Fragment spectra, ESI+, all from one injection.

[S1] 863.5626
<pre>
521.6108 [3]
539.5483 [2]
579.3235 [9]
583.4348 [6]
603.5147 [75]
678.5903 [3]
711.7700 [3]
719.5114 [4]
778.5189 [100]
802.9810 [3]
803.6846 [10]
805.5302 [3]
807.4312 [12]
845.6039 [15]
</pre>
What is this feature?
Best ion formula, uncertain: C45H84O13P+. This scan alone may not settle the call. RT = 17.2 min

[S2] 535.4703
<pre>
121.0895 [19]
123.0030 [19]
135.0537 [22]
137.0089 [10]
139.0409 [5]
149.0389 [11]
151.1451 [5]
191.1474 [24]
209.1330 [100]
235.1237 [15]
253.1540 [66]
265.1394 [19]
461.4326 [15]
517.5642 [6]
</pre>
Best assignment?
Ion formula C34H63O4+; adduct and structure open. This scan alone may not settle the call. RT = 18.0 min

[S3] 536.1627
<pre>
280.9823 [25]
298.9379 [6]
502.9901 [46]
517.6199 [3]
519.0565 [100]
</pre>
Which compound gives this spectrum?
Likely siloxane background ion. This scan alone may not settle the call. Estimated probability 0.93. RT = 18.7 min

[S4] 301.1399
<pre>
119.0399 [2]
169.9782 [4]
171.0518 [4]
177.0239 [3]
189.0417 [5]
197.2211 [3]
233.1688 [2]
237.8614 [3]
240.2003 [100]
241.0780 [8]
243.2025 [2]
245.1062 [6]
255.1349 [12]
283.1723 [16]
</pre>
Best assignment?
Best ion formula, uncertain: C16H22NaO4+. This scan alone may not settle the call. RT = 17.8 min

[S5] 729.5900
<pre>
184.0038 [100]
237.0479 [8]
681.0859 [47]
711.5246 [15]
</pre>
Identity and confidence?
A weak lead: SM 36:2;O2, C41H81N2O6P, [M+H]+. This scan alone may not settle the call. Estimated probability 0.64. RT = 18.6 min.
Fragment ions: 184.0038 C6H5N2O3P+•

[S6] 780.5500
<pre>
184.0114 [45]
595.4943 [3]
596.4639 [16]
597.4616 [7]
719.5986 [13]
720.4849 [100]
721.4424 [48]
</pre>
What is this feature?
Best ion formula, uncertain: C44H79NO8P+. This scan alone may not settle the call. Some main peaks are unassigned, so the spectrum may be mixed. RT = 17.7 min

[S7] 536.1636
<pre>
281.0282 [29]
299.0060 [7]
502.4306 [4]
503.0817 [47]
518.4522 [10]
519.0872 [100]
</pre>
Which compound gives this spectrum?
Likely siloxane background ion. This scan alone may not settle the call. Estimated probability 0.93. RT = 18.4 min

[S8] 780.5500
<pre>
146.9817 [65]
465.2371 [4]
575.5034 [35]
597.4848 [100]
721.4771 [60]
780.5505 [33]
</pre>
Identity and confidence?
Likely formula C42H80NO8P ([M+Na]+, ion C42H80NNaO8P+). Estimated probability 0.83. RT = 18.9 min.
Fragment ions: 780.5505 C42H80NNaO8P+ precursor; 721.4771 C39H71NaO8P+ (loss of C3H9N); 575.5034 C37H67O4+; 465.2371 C23H39NaO6P+; 146.9817 C2H5NaO4P+

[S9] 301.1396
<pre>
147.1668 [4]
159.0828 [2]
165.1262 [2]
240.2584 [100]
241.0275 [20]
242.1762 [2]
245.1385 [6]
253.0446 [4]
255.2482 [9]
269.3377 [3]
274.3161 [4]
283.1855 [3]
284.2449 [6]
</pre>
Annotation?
Best ion formula, uncertain: C16H22NaO4+. This scan alone may not settle the call. RT = 18.1 min

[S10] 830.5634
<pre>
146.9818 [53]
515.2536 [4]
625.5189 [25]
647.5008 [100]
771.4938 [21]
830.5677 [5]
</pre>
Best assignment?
Likely formula C46H82NO8P ([M+Na]+, ion C46H82NNaO8P+). Class: Glycerophospholipids. Estimated probability 0.78. RT = 18.8 min.
Fragment ions: 830.5677 C46H82NNaO8P+ precursor; 771.4938 C43H73NaO8P+ (loss of C3H9N); 625.5189 C41H69O4+; 146.9818 C2H5NaO4P+

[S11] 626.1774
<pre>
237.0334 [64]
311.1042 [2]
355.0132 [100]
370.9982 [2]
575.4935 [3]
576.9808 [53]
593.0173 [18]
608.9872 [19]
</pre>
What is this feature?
Likely siloxane background ion. This scan alone may not settle the call. Estimated probability 0.93. RT = 17.9 min

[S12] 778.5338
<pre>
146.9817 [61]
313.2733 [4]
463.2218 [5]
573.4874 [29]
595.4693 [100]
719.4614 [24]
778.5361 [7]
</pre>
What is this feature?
Best ion formula, uncertain: C42H78NNaO8P+. Class: Glycerophospholipids. Estimated probability 0.51. RT = 17.9 min.
Fragment ions: 778.5361 C42H78NNaO8P+ precursor; 719.4614 C39H69NaO8P+ (loss of C3H9N); 573.4874 C37H65O4+; 463.2218 C23H37NaO6P+; 146.9817 C2H5NaO4P+

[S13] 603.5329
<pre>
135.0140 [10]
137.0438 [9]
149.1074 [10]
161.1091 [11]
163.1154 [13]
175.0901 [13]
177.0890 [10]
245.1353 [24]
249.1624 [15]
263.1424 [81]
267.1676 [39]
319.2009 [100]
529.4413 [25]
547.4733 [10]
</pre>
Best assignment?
Ion formula C39H71O4+; adduct and structure open. This scan alone may not settle the call. RT = 17.3 min

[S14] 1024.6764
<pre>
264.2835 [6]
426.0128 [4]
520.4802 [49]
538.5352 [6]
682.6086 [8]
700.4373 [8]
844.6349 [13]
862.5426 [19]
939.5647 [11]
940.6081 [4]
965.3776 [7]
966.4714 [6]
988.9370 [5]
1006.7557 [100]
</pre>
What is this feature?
Best ion formula, uncertain: C52H98NO18+. This scan alone may not settle the call. Some main peaks are unassigned, so the spectrum may be mixed. RT = 17.7 min

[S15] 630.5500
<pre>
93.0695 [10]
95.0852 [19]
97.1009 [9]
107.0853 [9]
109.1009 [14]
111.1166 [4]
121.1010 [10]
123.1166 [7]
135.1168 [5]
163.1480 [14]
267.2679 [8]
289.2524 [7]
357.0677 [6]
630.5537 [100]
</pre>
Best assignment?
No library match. No formula scored well. By mass alone: 163.1480 C12H19+, 135.1168 C10H15+, 123.1166 C9H15+, 121.1010 C9H13+, 111.1166 C8H15+, 109.1009 C8H13+, 107.0853 C8H11+, 97.1009 C7H13+, 95.0852 C7H11+, 93.0695 C7H9+. RT = 17.7 min

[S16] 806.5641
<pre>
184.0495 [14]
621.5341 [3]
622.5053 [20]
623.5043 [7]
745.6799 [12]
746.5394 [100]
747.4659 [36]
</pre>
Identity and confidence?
Best ion formula, uncertain: C46H81NO8P+. This scan alone may not settle the call. Some main peaks are unassigned, so the spectrum may be mixed. RT = 17.6 min

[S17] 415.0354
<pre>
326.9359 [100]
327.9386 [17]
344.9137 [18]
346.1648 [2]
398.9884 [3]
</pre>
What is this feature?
Likely inorganic or metal-containing ion. Estimated probability 0.80. RT = 18.5 min

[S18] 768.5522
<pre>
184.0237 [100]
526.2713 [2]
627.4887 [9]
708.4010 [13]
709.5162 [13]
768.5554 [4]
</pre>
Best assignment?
Likely formula C43H78NO8P ([M+H]+, ion C43H79NO8P+). Estimated probability 0.73. RT = 17.8 min.
Fragment ions: 768.5554 C43H79NO8P+ precursor; 709.5162 C41H74O7P+ (loss of C2H5NO); 627.4887 C40H68O3P+ (loss of C3H11NO5); 184.0237 C7H6NO5+

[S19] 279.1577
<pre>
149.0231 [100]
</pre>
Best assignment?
Likely formula C16H22O4 ([M+H]+, ion C16H23O4+). Class: Benzene and substituted derivatives. Estimated probability 0.84. RT = 18.3 min.
Ranked candidates for C16H22O4 [M+H]+: Dibutyl phthalate, CCCCOC(=O)c1ccccc1C(=O)OCCCC 0.19; Diisobutyl phthalate, CC(C)COC(=O)c1ccccc1C(=O)OCC(C)C 0.06; Octyl hydrogen phthalate, CCCCCCCCOC(=O)c1ccccc1C(=O)O 0.05; not listed 0.70
Fragment ions: 149.0231 C8H5O3+ (loss of C8H18O)

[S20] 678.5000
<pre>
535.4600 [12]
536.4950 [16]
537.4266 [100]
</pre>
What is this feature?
Likely inorganic or metal-containing ion. This scan alone may not settle the call. Estimated probability 0.78. RT = 18.1 min

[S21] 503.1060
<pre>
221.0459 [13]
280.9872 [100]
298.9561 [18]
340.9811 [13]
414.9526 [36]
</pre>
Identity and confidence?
Likely inorganic or metal-containing ion. Estimated probability 0.80. RT = 18.5 min

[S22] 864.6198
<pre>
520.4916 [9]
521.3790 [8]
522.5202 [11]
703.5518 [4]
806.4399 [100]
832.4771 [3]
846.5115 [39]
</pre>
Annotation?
Best ion formula, uncertain: C46H88NO13+. The selected precursor is its M+2 isotope peak. RT = 18.3 min

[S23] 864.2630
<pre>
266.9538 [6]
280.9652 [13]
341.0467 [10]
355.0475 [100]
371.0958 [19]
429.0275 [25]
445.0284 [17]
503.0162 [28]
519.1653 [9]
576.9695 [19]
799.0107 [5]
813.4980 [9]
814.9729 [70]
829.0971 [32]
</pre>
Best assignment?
Likely siloxane background ion. This scan alone may not settle the call. Estimated probability 0.93. RT = 18.8 min

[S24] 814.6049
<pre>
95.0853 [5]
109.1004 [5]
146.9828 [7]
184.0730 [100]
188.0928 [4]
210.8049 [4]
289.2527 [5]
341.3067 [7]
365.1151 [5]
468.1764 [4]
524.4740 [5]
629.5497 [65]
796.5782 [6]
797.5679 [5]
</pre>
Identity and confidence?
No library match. No formula scored well. By mass alone: 109.1004 C8H13+, 95.0853 C7H11+. RT = 17.9 min

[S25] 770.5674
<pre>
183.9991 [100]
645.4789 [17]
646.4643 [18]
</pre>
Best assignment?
Best ion formula, uncertain: C43H81NO8P+. RT = 18.1 min

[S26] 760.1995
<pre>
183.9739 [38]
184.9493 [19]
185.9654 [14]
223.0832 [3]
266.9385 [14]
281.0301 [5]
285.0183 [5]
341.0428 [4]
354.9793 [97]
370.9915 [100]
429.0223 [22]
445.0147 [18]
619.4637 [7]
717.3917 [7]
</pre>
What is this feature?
Likely siloxane background ion. This scan alone may not settle the call. Estimated probability 0.93. RT = 17.8 min

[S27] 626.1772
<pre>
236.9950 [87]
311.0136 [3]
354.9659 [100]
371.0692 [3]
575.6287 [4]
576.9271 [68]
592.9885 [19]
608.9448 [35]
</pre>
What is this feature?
Likely siloxane background ion. This scan alone may not settle the call. Estimated probability 0.93. RT = 17.5 min

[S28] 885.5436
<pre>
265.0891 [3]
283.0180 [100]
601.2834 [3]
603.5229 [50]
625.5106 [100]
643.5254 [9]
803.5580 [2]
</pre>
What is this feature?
Best ion formula, uncertain: C45H83NaO13P+. Estimated probability 0.68. RT = 17.2 min.
Fragment ions: 643.5254 C39H72NaO5+; 283.0180 C6H13NaO9P+

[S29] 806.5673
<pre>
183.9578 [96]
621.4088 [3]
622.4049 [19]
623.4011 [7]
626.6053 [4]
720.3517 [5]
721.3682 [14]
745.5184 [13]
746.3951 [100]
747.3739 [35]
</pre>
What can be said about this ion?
Best ion formula, uncertain: C46H81NO8P+. This scan alone may not settle the call. Some main peaks are unassigned, so the spectrum may be mixed. RT = 18.0 min

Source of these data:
Species: Homo sapiens
MS platform: LTQ Velos ETD
Study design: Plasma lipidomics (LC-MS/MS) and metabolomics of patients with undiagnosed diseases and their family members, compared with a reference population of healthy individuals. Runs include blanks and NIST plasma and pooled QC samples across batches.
Method: LC-MS/MS lipidomics, positive mode
Clinical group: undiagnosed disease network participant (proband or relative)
Material: blood plasma
Title: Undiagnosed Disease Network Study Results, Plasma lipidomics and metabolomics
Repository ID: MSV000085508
